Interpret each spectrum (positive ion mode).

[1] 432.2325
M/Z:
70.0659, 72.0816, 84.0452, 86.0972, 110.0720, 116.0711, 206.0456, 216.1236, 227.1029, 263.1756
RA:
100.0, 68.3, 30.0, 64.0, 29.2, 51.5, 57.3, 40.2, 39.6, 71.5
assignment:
C4H8N+, C4H10N+, C4H6NO+, C5H12N+, C5H8N3+, C5H10NO2+, C10H8NO4+, C10H18NO4+, C10H15N2O4+, C15H23N2O2+
Interpretation: Ion formula probably C19H34N3O8+. Another ion of the same compound would help confirm this. (p = 0.65). Observed at 351 s.

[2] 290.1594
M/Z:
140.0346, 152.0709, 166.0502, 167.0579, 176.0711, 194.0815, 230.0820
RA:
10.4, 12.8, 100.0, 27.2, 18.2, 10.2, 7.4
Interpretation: Not annotated. Observed at 351 s.

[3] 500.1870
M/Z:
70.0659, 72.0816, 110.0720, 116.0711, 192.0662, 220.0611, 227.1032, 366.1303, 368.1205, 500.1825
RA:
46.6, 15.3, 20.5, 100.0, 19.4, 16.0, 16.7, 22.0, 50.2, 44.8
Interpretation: Formula candidates: C21H30N3O11+ (88% of fragment height). Top candidate: [M+H]+ of C21H29N3O11. Under C21H30N3O11+: fragment formulas: 368.1205 C13H22NO11+, 366.1303 C16H20N3O7+, 227.1032 C10H15N2O4+, 220.0611 C11H10NO4+, 192.0662 C10H10NO3+, 116.0711 C5H10NO2+, 110.0720 C5H8N3+, 72.0816 C4H10N+, 70.0659 C4H8N+. Observed at 351 s.

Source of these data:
Source given for the study: cereal vinegar sediment (food)
Mass spectrometer: Q Exactive HF-X
Preparation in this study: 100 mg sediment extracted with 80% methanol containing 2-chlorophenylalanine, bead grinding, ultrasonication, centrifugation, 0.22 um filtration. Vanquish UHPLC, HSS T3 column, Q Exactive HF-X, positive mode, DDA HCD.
Extract: 80% methanol
Material: cereal vinegar sediment
Method: positive mode, HSS T3, Q Exactive HF-X
Data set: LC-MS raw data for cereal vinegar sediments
